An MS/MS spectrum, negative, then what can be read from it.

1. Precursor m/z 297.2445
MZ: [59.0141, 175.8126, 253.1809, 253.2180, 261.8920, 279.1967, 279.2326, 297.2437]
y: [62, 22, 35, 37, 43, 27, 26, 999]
ann: ["C2H3O2-", null, "C15H25O3- (loss of C3H8)", "C16H29O2- (loss of C2H4O)", null, null, "C18H31O2- (loss of H2O)", "C18H33O3- (precursor)"]
Call: Ion formula probably C18H33O3-. The spectrum may be mixed. Retention time: 11.8 min. Collision energy 28.

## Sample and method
Organism: Mus musculus
Instrument: Thermo Q Exactive HF hybrid Orbitrap
Medium: standard chow diet
Material: liver
Title: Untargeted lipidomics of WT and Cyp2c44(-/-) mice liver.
